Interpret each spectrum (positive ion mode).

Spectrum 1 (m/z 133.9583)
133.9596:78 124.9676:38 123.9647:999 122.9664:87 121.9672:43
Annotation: Reads as inorganic or metal-containing ion. (p = 0.80). RT = 9.8 min

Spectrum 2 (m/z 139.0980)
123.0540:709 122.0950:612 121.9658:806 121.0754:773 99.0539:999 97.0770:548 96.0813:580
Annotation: Ion C6H11N4+, likely [M+H]+ of C6H10N4; structure open. RT = 10.3 min

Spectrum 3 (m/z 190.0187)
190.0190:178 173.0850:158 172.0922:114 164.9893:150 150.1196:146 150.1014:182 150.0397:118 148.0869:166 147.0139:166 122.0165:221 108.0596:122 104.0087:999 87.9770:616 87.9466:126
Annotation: Mass differences fit HNCO to 147.0139. Formula: undetermined. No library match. RT = 9.9 min

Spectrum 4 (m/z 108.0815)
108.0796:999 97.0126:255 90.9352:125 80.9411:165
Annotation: Best ion formula, uncertain: C7H10N+. RT = 9.5 min

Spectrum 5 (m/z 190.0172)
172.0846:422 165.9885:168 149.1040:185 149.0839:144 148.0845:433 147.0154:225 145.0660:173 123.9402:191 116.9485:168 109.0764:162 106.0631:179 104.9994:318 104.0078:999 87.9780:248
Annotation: Formula: undetermined. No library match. RT = 9.2 min

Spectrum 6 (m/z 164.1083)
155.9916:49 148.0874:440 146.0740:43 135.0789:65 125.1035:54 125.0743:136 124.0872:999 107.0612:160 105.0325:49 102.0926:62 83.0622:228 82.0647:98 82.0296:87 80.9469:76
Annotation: Fragments with one fitting formula: 82.0647 C5H8N+, 82.0296 C4H4NO+. Tentative formulas, best first: C10H14NO+ (score 0.48, explains 57%). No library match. RT = 9.4 min

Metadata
Instrument: impact
Study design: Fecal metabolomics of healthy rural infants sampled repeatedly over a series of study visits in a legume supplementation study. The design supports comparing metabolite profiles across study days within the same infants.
Run details: run type: standard; method: C18 reverse phase, ESI positive, Maxis Impact HD
Title: Malawi Legume Study
MassIVE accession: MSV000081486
